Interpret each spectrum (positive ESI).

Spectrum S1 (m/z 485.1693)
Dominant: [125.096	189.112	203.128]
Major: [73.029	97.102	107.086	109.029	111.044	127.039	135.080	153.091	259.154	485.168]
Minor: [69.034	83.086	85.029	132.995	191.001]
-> Fragments with one fitting formula: 125.096 C8H13O+, 111.044 C6H7O2+, 109.029 C6H5O2+, 97.102 C7H13+, 73.029 C3H5O2+. No confident formula. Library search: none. It comes off at 4.9 min.

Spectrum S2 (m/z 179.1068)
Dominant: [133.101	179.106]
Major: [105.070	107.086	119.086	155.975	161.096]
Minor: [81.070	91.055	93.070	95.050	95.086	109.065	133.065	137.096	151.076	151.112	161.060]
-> Losses from the precursor: H2O to 161.096, CO to 151.112, CH2O2 to 133.101, C2H4O2 to 119.086. Likely formula C11H14O2 ([M+H]+, ion C11H15O2+). Estimated probability 0.76. It comes off at 4.8 min.
Candidates, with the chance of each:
  Loliolide, CC1(C)CC(O)CC2(C)OC(=O)C=C12 as [M+H-H2O]+ (19%)
  4a,7-dimethyl-6,8a-dihydro-5H-chromen-2-one, CC1=CC2OC(=O)C=CC2(C)CC1 as [M+H]+ (4%)
  not listed (77%)

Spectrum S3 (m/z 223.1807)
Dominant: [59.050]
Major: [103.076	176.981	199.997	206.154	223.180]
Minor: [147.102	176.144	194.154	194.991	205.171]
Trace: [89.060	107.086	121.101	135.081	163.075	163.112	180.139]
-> Losses from the precursor: NH3 to 206.154. Peaks explained: 206.154 C13H20NO+, 205.171 C13H21N2+, 194.154 C12H20NO+, 176.144 C12H18N+, 59.050 C3H7O+. Likely formula C13H22N2O ([M+H]+, ion C13H23N2O+). Estimated probability 0.76. It comes off at 3.5 min.

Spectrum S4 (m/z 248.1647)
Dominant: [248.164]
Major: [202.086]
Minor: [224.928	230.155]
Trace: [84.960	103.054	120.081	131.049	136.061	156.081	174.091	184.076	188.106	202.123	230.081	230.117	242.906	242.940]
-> Losses from the precursor: H2O to 230.155. Ion formula probably C15H22NO2+. It comes off at 3.9 min.

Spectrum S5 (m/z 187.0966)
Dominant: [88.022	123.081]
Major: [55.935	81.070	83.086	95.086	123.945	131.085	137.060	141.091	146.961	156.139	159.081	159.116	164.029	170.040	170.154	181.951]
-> Losses from the precursor: CH2O2 to 141.091, CH2O2 + H2O to 123.081. Assigned ions: 123.081 C8H11O+, 81.070 C6H9+. Likely formula C9H14O4 ([M+H]+, ion C9H15O4+). It comes off at 4.0 min.

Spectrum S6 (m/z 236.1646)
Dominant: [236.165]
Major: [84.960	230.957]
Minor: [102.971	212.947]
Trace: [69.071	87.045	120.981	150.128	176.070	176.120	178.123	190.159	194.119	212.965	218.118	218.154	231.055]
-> Losses from the precursor: H2O to 218.154, CH2O2 to 190.159. Ion formula probably C14H22NO2+. A better scan would help confirm this. It comes off at 4.1 min.

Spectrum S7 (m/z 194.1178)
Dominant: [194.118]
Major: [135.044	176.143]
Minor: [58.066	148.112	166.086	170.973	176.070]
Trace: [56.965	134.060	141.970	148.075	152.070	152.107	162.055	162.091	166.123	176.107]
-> Losses from the precursor: H2O to 176.107, C2H4 to 166.086, CH2O2 to 148.112, C3H9N to 135.044. Likely formula C11H15NO2 ([M+H]+, ion C11H16NO2+). Estimated probability 0.81. It comes off at 3.5 min.

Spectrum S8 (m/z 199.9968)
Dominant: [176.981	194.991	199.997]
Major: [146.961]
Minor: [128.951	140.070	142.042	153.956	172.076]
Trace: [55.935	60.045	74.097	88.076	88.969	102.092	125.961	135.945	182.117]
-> Likely iron adduct ion: FeC2H9N4O2Na+. Estimated probability 0.95. It comes off at 3.4 min.

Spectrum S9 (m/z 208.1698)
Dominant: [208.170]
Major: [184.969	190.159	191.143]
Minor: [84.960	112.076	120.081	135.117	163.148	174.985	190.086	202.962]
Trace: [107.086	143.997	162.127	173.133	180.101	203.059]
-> Losses from the precursor: NH3 to 191.143, H2O to 190.159, CH3NO to 163.148. Ion formula probably C13H22NO+. Estimated probability 0.78. It comes off at 4.4 min.

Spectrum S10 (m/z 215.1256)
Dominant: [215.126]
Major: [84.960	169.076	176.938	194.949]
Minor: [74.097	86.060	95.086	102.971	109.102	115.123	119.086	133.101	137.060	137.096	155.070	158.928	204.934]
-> Composition C9H20NaO4+; not identified further. Another ion of the same compound would help confirm this. It comes off at 3.4 min.

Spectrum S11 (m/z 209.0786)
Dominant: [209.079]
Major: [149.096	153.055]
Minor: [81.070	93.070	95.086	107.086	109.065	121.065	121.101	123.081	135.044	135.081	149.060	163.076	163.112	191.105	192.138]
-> Likely formula C9H14O4 ([M+Na]+, ion C9H14NaO4+). Another ion of the same compound would help confirm this. Estimated probability 0.86. It comes off at 4.0 min.

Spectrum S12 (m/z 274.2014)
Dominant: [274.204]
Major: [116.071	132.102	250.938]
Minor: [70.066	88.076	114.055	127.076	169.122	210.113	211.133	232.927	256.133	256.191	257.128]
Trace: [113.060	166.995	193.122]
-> Losses from the precursor: H2O to 256.191. Main product ions: 132.102 C6H14NO2+, 116.071 C5H10NO2+, 88.076 C4H10NO+. Ion formula probably C14H28NO4+. Estimated probability 0.58. It comes off at 3.6 min.

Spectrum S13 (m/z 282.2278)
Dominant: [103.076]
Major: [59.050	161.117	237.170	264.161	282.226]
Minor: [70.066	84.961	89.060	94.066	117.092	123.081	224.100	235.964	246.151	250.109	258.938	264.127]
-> Losses from the precursor: C2H7N to 237.170. No confident formula. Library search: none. It comes off at 4.2 min.

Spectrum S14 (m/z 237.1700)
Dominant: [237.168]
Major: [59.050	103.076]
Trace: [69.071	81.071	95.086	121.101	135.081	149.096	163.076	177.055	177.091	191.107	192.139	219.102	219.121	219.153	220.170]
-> Fragments with one fitting formula: 103.076 C5H11O2+. No confident formula. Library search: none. It comes off at 4.2 min.

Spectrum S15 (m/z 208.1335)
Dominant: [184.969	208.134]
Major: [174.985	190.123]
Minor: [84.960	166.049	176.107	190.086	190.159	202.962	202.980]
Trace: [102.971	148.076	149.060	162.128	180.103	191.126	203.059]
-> Losses from the precursor: H2O to 190.123. Composition C12H18NO2+; not identified further. A better scan would help confirm this. It comes off at 3.6 min.

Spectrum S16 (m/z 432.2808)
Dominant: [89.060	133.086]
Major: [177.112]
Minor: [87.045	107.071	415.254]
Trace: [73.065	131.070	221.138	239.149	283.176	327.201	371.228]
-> Fragment formulas: 415.254 C18H39O10+, 177.112 C8H17O4+, 133.086 C6H13O3+, 107.071 C4H11O3+, 89.060 C4H9O2+, 87.045 C4H7O2+. Likely Nonaethylene glycol, OCCOCCOCCOCCOCCOCCOCCOCCOCCO (C18H38O10, [M+NH4]+). Class: Organooxygen compounds. Estimated probability 0.88. It comes off at 3.9 min.
Candidates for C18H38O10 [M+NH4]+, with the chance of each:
  Nonaethylene glycol, OCCOCCOCCOCCOCCOCCOCCOCCOCCO (88%)
  not listed (12%)

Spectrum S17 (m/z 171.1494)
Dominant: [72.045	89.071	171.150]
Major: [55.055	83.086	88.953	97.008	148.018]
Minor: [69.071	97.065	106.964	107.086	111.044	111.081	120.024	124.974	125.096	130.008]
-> Likely formula C9H18N2O ([M+H]+, ion C9H19N2O+). Estimated probability 0.89. It comes off at 4.5 min.
Candidates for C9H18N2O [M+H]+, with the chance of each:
  3-Cyclohexyl-1,1-dimethylurea, CN(C)C(=O)NC1CCCCC1 (34%)
  not listed (66%)

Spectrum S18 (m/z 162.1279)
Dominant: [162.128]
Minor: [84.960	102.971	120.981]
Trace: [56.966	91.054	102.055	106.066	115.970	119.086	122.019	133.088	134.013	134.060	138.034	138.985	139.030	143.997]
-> Ion formula probably C11H16N+. Possibly formed in the source. It comes off at 3.6 min.

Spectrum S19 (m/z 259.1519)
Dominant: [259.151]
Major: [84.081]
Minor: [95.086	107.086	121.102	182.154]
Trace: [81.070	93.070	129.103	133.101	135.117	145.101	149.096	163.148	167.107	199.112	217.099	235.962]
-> Fragments with one fitting formula: 121.102 C9H13+, 107.086 C8H11+, 95.086 C7H11+, 93.070 C7H9+, 84.081 C5H10N+. No confident formula. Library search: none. It comes off at 4.3 min.

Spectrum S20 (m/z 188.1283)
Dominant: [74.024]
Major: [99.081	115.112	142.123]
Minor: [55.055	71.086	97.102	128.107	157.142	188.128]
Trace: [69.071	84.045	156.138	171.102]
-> Losses from the precursor: CH2O2 to 142.123. Fragments: 115.112 C7H15O+, 99.081 C6H11O+, 74.024 C2H4NO2+. [M+H]+ of C9H17NO3; best candidate, uncertain: 2-amino-4-oxononanoic acid, CCCCCC(=O)CC(N)C(=O)O. Class: Carboxylic acids and derivatives. Estimated probability 0.69. It comes off at 3.3 min.
Candidates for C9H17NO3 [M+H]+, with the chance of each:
  2-amino-4-oxononanoic acid, CCCCCC(=O)CC(N)C(=O)O (69%)
  not listed (31%)

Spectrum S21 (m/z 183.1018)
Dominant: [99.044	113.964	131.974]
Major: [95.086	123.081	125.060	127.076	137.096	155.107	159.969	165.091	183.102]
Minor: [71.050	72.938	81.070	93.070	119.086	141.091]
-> Losses from the precursor: H2O to 165.091, CO to 155.107, CH2O2 to 137.096, C2H4O2 to 123.081. Assigned ions: 165.091 C10H13O2+, 123.081 C8H11O+, 99.044 C5H7O2+. Ion formula probably C10H15O3+. Estimated probability 0.81. It comes off at 4.8 min.

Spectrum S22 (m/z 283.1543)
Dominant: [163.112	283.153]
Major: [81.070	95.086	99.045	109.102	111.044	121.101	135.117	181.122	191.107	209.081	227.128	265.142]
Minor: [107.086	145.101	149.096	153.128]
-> Losses from the precursor: C6H10O5 to 121.101. Likely formula C15H22O5 ([M+H]+, ion C15H23O5+). A better scan would help confirm this. Estimated probability 0.76. It comes off at 4.9 min.

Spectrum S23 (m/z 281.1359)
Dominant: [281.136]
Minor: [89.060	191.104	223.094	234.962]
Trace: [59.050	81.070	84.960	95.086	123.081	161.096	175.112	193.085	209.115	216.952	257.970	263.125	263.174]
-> Likely formula C13H22O5 ([M+Na]+, ion C13H22NaO5+). Another ion of the same compound would help confirm this. Estimated probability 0.72. It comes off at 4.4 min.

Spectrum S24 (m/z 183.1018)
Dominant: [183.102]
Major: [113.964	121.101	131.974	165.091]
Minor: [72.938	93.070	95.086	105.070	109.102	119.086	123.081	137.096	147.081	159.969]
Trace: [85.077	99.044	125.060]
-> Losses from the precursor: H2O to 165.091, CH2O2 to 137.096, C2H4O2 to 123.081, CH2O2 + H2O to 119.086. Fragment formulas: 165.091 C10H13O2+, 121.101 C9H13+. Composition C10H15O3+; not identified further. Estimated probability 1.00. It comes off at 3.8 min.

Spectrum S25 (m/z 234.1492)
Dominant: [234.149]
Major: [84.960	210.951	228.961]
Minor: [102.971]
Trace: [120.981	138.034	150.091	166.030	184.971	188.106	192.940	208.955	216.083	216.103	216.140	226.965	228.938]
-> Likely inorganic or metal-containing ion. Estimated probability 0.80. It comes off at 3.6 min.

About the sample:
Source given for the study: environmental samples
Method: laboratory 7
Extract: PPL solid-phase extraction
Material: algae extract
Project: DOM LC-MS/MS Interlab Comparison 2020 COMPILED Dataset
